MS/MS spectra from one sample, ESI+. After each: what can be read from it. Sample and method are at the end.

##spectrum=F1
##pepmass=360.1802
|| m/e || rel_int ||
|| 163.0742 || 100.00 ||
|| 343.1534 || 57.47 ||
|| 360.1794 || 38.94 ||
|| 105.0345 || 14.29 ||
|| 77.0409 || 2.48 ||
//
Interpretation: Best ion formula, uncertain: C20H26NO5+. Eluted at 55 s.

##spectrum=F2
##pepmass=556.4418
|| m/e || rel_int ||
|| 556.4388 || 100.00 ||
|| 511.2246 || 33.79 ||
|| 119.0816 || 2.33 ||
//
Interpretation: Best ion formula, uncertain: C28H62NO9+. A better scan would help confirm this. Eluted at 56 s.

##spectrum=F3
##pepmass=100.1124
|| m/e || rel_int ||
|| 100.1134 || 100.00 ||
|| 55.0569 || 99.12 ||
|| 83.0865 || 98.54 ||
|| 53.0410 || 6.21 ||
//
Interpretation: Ion formula C6H14N+; adduct and structure open. Eluted at 56 s.

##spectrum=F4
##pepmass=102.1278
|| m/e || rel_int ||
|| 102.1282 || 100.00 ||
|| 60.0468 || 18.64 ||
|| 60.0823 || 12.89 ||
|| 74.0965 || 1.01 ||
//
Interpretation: Best ion formula, uncertain: C6H16N+. Eluted at 56 s.

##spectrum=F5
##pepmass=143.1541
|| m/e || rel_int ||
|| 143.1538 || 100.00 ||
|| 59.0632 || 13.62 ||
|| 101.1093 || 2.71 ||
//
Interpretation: Ion C8H19N2+, likely [M+H]+ of C8H18N2; structure open. Eluted at 57 s.

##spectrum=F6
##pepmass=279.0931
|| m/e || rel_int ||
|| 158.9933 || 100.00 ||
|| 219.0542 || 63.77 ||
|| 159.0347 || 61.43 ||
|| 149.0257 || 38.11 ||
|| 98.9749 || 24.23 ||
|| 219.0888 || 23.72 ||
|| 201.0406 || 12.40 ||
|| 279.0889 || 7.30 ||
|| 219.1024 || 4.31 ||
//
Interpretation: Likely metal adduct ion. Eluted at 57 s.

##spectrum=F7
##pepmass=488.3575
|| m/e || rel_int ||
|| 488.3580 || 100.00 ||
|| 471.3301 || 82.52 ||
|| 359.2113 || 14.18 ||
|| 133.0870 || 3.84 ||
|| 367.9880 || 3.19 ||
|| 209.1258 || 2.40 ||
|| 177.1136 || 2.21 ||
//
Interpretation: Tentatively CC(C)(C)CC(C)(C)c1ccc(OCCOCCOCCOCCOCCOCCO)cc1 or a related isomer (C26H46O7, [M+NH4]+). Likely class: Benzene and substituted derivatives. Eluted at 68 s.
Ranked candidates for C26H46O7 [M+NH4]+: CC(C)(C)CC(C)(C)c1ccc(OCCOCCOCCOCCOCCOCCO)cc1 (0.44) | none of these (0.56)

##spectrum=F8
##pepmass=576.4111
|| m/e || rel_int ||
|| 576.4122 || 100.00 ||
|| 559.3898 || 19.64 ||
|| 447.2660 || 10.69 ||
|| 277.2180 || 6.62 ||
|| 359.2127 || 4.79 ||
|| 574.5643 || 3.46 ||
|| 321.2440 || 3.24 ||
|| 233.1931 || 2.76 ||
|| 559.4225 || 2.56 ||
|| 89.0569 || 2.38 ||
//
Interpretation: Ion formula C30H58NO9+; adduct and structure open. A better scan would help confirm this. Eluted at 71 s.

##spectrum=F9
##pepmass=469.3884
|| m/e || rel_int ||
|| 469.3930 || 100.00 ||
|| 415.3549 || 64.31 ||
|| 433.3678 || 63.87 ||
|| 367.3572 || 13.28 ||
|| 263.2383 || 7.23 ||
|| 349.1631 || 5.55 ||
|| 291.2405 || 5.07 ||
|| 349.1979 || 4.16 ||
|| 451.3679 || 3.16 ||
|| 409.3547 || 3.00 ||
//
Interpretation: Ion C28H53O5+, likely [M+H]+ of C28H52O5; structure open. Eluted at 90 s.

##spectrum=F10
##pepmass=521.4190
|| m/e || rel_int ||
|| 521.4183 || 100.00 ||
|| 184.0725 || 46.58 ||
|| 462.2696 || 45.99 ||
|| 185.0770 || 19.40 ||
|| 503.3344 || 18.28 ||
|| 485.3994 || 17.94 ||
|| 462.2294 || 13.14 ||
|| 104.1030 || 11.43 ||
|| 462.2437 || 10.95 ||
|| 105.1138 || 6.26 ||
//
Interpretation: Losses from the precursor: 2 H2O to 485.3994. Fragments with one fitting formula: 105.1138 C3H13N4+. Eluted at 93 s.

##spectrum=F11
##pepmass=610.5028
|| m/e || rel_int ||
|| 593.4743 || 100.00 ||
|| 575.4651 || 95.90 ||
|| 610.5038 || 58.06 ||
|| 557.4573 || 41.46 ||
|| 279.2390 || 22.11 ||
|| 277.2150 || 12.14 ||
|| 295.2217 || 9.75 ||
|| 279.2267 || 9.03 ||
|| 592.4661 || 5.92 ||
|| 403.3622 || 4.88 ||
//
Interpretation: Best ion formula, uncertain: C36H68NO6+. A better scan would help confirm this. Eluted at 130 s.

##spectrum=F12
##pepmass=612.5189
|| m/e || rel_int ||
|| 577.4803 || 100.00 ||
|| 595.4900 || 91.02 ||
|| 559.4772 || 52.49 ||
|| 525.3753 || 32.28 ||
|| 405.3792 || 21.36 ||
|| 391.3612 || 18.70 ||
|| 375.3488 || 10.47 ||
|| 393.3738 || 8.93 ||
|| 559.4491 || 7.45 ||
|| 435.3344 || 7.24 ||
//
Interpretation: Best ion formula, uncertain: C36H70NO6+. This ion alone may not settle the call. Eluted at 137 s.

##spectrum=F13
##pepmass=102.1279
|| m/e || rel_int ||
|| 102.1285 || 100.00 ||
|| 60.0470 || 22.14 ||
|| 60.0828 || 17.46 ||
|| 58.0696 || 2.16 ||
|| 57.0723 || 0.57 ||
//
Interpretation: Best ion formula, uncertain: C6H16N+. Eluted at 138 s.

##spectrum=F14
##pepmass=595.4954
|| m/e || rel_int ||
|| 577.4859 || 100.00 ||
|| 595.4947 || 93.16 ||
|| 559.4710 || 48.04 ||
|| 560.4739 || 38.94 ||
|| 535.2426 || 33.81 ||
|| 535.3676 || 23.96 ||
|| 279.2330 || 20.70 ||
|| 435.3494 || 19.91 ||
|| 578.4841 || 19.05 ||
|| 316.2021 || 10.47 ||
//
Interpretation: Ion C36H67O6+, likely [M+H]+ of C36H66O6; structure open. Eluted at 149 s.
Ranked candidates for C36H66O6 [M+H]+: CCCCCCC(O)CC=CCCCCCCC(C(=O)O)C(=CCC(O)CCCCCC)CCCCCCCC(=O)O (0.17) | CCCCCCC(O)CC=CCCCCCCC(C(=O)O)C(=CCCCCCCCCO)CCCCCCCC(=O)O (0.08) | CCCCCCC1C=CC(CCCCCCCC(=O)O)C(C(O)C(O)CCCCCCCC(=O)O)C1CCCCCC (in silico) (0.03) | none of these (0.72)

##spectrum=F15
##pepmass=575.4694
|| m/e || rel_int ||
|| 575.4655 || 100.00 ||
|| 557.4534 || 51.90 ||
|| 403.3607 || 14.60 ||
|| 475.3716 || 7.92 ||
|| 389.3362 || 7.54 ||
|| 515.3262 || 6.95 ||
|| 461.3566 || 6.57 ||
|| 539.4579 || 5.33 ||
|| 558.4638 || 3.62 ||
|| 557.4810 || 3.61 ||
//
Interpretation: Best ion formula, uncertain: C36H63O5+. A better scan would help confirm this. Eluted at 155 s.

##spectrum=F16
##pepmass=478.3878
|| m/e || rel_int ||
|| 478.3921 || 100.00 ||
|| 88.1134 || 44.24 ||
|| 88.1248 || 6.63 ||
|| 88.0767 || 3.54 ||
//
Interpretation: Best ion formula, uncertain: C29H52NO4+. A better scan would help confirm this. Eluted at 156 s.

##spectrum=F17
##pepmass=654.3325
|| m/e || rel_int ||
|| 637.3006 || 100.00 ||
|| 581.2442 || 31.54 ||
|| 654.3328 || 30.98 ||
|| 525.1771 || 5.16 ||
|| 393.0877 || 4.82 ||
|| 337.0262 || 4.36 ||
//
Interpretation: Best ion formula, uncertain: C33H54NO8P2+. A better scan would help confirm this. Eluted at 158 s.

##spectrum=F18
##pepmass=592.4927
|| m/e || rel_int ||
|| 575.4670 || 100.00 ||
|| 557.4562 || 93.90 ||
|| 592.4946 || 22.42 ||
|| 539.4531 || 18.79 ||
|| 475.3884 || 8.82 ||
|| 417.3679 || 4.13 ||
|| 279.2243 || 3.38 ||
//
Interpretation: Ion C36H66NO5+, likely [M+NH4]+ of C36H62O5; structure open. A better scan would help confirm this. Eluted at 166 s.

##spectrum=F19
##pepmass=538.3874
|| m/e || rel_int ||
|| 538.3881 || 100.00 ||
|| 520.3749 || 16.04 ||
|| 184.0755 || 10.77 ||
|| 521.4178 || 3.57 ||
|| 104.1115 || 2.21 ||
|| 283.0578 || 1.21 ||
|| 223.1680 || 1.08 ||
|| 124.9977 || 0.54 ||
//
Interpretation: A weak lead: LPC 19:0, C27H56NO7P, [M+H]+. Eluted at 173 s.

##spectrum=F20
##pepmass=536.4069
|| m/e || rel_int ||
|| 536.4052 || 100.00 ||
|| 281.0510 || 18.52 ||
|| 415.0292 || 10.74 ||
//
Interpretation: Likely siloxane background ion. Eluted at 179 s.

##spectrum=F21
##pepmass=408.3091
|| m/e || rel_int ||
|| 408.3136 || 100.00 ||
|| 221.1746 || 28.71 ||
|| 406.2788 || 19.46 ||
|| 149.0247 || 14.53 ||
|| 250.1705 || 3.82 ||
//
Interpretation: Best ion formula, uncertain: C24H42NO4+. Eluted at 182 s.

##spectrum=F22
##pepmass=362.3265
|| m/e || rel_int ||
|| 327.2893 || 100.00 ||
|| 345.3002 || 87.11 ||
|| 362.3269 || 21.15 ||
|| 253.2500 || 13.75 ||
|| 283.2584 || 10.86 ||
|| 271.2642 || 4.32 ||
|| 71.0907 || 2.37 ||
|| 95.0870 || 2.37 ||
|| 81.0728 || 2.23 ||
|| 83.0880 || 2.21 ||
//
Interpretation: Probably MG 17:0, C20H40O4, as [M+NH4]+. Eluted at 185 s.

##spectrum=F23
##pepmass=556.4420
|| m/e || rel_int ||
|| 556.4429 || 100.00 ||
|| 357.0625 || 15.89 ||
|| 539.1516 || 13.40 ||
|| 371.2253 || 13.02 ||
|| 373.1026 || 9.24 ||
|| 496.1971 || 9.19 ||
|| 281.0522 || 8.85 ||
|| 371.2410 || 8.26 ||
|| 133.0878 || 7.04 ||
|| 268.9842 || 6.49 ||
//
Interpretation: Best ion formula, uncertain: C28H62NO9+. Eluted at 186 s.

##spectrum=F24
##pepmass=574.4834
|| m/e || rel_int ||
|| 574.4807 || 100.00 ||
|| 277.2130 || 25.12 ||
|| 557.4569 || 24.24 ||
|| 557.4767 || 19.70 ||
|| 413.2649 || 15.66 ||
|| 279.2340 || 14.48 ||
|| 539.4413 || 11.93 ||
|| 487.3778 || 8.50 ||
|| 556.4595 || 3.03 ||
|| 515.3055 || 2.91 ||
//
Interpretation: Ion formula C36H64NO4+; adduct and structure open. A better scan would help confirm this. Eluted at 204 s.

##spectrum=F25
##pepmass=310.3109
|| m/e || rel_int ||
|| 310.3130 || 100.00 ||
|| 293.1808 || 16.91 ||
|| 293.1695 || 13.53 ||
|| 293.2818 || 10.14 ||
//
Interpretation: Best ion formula, uncertain: C20H40NO+. This spectrum alone may not be enough to confirm it. Eluted at 216 s.

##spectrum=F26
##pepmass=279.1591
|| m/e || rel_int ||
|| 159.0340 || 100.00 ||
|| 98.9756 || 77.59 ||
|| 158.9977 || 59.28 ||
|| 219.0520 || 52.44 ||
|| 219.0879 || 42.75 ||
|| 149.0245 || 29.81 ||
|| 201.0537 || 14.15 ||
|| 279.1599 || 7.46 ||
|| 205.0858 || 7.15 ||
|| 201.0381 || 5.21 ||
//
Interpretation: Reads as calcium adduct ion (CaC10H27N2O4+). Eluted at 222 s.

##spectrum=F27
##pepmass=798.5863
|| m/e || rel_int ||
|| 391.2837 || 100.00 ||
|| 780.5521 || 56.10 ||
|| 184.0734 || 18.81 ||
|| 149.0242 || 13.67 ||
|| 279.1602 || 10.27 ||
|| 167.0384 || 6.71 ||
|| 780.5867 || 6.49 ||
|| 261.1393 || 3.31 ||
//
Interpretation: Best ion formula, uncertain: C48H80NO8+. This ion alone may not settle the call. Eluted at 242 s.

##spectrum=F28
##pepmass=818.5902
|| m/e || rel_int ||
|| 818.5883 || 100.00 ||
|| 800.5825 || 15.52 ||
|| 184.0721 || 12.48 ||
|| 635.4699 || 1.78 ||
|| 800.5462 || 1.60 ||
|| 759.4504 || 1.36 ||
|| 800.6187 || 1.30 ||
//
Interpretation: Ion C44H85NO10P+, likely [M+H]+ of C44H84NO10P; structure open. Likely class: Glycerophospholipids. A better scan would help confirm this. Eluted at 257 s.

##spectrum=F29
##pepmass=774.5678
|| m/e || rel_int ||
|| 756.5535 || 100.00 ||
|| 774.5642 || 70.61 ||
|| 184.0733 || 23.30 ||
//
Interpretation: Probably PC 34:2;O, C42H80NO9P, as [M+H]+. Eluted at 258 s.

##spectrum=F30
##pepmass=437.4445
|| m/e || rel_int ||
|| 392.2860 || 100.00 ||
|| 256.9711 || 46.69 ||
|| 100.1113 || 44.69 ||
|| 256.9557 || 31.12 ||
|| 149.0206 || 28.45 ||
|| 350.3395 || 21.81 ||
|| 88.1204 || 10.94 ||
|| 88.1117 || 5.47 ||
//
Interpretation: Best ion formula, uncertain: C28H57N2O+. A better scan would help confirm this. Eluted at 263 s.

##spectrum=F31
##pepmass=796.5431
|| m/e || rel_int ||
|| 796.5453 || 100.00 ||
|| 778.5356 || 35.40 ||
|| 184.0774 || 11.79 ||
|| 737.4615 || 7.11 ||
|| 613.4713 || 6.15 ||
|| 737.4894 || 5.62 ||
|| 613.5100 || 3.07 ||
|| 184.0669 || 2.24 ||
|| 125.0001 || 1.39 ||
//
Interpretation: Best ion formula, uncertain: C44H79NO9P+. Eluted at 264 s.

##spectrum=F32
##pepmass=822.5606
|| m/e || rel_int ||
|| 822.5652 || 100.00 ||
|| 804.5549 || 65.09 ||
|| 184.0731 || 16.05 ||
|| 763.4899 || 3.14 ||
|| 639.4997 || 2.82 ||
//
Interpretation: Probably PC 38:6;O, C46H80NO9P, as [M+H]+. Eluted at 275 s.

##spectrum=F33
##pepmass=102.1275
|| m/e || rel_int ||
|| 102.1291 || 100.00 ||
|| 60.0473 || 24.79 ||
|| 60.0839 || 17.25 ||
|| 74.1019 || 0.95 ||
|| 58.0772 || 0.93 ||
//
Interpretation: Best ion formula, uncertain: C6H16N+. May be an in-source fragment. Eluted at 278 s.

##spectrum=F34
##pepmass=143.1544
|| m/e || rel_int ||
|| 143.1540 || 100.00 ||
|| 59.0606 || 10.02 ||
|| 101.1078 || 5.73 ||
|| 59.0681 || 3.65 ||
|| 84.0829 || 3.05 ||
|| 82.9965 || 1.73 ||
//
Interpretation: Ion C8H19N2+, likely [M+H]+ of C8H18N2; structure open. Eluted at 286 s.

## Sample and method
Run type: pooled QC
Method: positive mode
Data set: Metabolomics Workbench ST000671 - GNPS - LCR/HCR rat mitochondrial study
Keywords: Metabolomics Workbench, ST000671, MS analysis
